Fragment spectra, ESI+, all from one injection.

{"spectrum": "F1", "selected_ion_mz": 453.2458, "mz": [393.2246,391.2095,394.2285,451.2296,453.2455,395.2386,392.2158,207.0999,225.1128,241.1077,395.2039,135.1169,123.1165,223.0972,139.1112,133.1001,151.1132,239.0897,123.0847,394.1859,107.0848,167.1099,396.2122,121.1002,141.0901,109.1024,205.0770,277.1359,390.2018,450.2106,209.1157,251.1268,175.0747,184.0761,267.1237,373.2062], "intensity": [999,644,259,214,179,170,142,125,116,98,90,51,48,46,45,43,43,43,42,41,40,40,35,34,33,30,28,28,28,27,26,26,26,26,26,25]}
Mass differences fit C2H4O2 to 393.2246. Retention 4.8 min.

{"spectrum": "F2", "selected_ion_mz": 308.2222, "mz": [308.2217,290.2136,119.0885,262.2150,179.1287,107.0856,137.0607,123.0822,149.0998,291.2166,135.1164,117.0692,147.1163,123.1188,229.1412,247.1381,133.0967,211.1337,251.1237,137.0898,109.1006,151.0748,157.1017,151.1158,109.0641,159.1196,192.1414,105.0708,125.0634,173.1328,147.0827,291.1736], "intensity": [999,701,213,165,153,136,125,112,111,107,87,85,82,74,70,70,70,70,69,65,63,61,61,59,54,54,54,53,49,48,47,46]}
Ion C18H30NO3+, likely [M+H]+ of C18H29NO3; structure open. Retention 4.7 min.

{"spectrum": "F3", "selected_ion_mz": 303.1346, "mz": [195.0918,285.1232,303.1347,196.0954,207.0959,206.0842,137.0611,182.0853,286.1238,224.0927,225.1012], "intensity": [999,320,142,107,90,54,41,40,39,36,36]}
[M+H]+ of C16H18N2O4; best candidate, uncertain: Aspergillspin B, OCC(O)C(O)CC(O)c1nccc2c1[nH]c1ccccc12. Retention 2.7 min.
Candidates for C16H18N2O4 [M+H]+, with the chance of each: Aspergillspin B, OCC(O)C(O)CC(O)c1nccc2c1[nH]c1ccccc12, p=0.63; something else, p=0.37

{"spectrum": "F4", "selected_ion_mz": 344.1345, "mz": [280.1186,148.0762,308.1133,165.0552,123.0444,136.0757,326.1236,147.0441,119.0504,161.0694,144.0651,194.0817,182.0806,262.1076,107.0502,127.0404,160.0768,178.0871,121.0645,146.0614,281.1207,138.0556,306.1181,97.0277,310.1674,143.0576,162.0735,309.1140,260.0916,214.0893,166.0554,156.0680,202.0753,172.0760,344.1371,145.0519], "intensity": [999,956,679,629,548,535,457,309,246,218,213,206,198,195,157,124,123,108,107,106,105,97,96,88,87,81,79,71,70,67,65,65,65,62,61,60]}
Mass differences fit H2O to 326.1236, 2 H2O to 308.1133, CH2O2 + H2O to 280.1186. Likely N-Fructosyl tyrosine, O=C(O)C(Cc1ccc(O)cc1)NCC1(O)OC(CO)C(O)C1O or a close isomer (C15H21NO8, [M+H]+). Retention 0.4 min.
Candidates for C15H21NO8 [M+H]+, with the chance of each: N-(1-deoxy-fructopyranos-1-yl)-tyrosine betaine, O=C(O)C(Cc1ccc(O)cc1)NCC1(O)OCC(O)C(O)C1O, p=0.16; N-Fructosyl tyrosine, O=C(O)C(Cc1ccc(O)cc1)NCC1(O)OC(CO)C(O)C1O, p=0.16; O=C(O)C(Cc1ccc(O)cc1)NCC(=O)C(O)C(O)C(O)CO, p=0.04; something else, p=0.64

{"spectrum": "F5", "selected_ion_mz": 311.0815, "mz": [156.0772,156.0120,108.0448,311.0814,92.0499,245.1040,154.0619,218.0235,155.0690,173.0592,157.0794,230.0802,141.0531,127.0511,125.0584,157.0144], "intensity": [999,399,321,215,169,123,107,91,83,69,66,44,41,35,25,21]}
Likely Sulfadimethoxine, COc1cc(NS(=O)(=O)c2ccc(N)cc2)nc(OC)n1 (C12H14N4O4S, [M+H]+). Retention 4.3 min.
Candidates for C12H14N4O4S [M+H]+, with the chance of each: Sulfadimethoxine, COc1cc(NS(=O)(=O)c2ccc(N)cc2)nc(OC)n1, p=0.79; sulphamoprine, COc1cc(OC)nc(NS(=O)(=O)c2ccc(N)cc2)n1, p=0.09; Sulfadoxine, COc1ncnc(NS(=O)(=O)c2ccc(N)cc2)c1OC, p=0.05; something else, p=0.07

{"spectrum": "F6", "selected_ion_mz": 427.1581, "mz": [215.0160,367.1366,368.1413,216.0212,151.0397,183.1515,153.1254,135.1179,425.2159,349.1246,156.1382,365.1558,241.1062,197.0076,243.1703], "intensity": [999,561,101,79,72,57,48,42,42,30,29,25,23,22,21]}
Mass differences fit C2H4O2 to 367.1366. Ion formula probably C18H28NaO10+. Retention 4.1 min.

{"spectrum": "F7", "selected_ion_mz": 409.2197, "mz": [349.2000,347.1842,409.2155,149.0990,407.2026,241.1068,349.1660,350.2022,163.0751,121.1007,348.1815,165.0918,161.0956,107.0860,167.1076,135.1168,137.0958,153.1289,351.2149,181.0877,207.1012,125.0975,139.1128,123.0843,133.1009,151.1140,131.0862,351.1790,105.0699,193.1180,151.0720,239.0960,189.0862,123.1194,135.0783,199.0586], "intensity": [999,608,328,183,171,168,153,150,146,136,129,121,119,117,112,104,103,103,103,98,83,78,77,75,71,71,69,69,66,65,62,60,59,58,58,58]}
Mass differences fit C2H4O2 to 349.2000. Ion C20H34NaO7+, likely [M+Na]+ of C20H34O7; structure open. Retention 5.0 min.

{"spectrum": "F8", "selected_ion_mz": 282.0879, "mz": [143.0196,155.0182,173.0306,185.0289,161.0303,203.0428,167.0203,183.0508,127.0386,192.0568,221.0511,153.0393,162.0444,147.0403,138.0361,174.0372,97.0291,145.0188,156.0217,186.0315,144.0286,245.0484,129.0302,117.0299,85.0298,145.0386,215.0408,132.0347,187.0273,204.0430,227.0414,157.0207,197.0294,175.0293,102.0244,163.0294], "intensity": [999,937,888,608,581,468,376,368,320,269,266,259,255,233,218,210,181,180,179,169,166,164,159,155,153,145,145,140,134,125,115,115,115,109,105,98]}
Mass differences fit C6H12O6 to 102.0244. Fragments with one fitting formula: 97.0291 C5H5O2+. Retention 0.2 min.

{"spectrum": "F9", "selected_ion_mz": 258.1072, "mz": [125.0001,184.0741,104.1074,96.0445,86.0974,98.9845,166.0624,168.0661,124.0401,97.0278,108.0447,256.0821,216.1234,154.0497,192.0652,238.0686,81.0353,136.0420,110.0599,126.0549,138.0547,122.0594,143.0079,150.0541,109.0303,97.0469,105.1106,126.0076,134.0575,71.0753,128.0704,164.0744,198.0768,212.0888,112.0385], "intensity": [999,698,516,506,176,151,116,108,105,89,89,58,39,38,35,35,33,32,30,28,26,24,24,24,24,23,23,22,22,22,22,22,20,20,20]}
Fragments with one fitting formula: 168.0661 C8H10NO3+, 108.0447 C6H6NO+, 104.1074 C5H14NO+, 96.0445 C5H6NO+. Commonly read as 104.1074 (choline), though other structures fit. Retention 0.3 min.

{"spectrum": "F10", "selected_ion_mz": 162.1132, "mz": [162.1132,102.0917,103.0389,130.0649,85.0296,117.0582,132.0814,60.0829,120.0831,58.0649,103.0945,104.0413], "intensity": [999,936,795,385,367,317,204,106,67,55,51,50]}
Mass differences fit C3H9N to 103.0389, C2H4O2 to 102.0917. Composition C7H16NO3+; not identified further. This scan alone may not settle the call. Retention 0.3 min.

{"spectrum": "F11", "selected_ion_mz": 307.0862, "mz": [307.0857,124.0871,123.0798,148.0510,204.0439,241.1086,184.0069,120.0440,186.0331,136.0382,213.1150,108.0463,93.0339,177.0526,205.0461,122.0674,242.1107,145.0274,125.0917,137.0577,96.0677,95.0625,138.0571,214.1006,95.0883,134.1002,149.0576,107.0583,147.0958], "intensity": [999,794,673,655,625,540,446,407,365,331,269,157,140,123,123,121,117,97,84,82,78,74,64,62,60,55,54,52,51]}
Likely Cc1cc(C)nc(NS(=O)(=O)c2ccc(NC=O)cc2)n1 (C13H14N4O3S, [M+H]+). Likely class: Benzene and substituted derivatives. Retention 3.1 min.
Candidates for C13H14N4O3S [M+H]+, with the chance of each: Cc1cc(C)nc(NS(=O)(=O)c2ccc(NC=O)cc2)n1, p=0.72; something else, p=0.28

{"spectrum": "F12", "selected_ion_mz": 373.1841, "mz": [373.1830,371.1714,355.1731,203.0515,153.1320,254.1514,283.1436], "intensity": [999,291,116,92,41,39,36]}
Mass differences fit H2O to 355.1731. Composition C16H30NaO8+; not identified further. This scan alone may not settle the call. Retention 2.7 min.

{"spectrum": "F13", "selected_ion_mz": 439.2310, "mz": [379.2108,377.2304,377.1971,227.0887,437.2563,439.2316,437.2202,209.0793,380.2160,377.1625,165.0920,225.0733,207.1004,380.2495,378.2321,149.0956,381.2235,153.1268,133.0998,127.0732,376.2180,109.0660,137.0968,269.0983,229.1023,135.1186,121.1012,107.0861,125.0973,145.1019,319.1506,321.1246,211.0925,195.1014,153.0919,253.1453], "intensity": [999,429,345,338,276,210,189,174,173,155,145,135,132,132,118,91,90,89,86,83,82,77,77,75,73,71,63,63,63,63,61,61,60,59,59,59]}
Mass differences fit C2H4O2 to 379.2108. Ion formula probably C21H36NaO8+. Retention 4.8 min.

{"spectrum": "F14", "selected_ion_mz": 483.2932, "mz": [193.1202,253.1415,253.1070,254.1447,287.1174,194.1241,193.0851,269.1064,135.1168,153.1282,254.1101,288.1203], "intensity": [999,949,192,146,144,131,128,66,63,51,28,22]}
Ion formula probably C24H44NaO8+. Retention 3.7 min.

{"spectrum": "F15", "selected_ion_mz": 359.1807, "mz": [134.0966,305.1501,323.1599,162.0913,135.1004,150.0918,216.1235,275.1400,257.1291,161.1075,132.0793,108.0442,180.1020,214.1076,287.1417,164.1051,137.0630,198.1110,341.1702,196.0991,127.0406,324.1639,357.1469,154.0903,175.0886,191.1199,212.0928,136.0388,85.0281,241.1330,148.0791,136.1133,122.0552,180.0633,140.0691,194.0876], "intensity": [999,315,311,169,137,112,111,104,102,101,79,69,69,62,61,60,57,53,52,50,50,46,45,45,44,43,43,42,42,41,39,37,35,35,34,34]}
Mass differences fit 2 H2O to 323.1599, 3 H2O to 305.1501. Ion C16H27N2O7+, likely [M+H]+ of C16H26N2O7; structure open. Retention 0.6 min.
Candidates for C16H26N2O7 [M+H]+, with the chance of each: O=Cc1ccc(CO)n1CCCCNCC(=O)C(O)C(O)C(O)CO (in silico), p=0.15; something else, p=0.85

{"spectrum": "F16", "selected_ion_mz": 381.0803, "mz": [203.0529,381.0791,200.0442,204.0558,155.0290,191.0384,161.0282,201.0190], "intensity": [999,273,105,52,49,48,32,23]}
Composition C15H18NaO10+; not identified further. This scan alone may not settle the call. Retention 0.3 min.

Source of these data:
Source given for the study: food metagenome
Mass spectrometer: maXis
Setting: solid material, frozen
Extract: ethanol-water (19:1)
Food category: food_source_plant
Method: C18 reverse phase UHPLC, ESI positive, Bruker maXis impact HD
Material: Cardamom_dried
Study: GFOP - Food - Beverage - Data set 1
Tags: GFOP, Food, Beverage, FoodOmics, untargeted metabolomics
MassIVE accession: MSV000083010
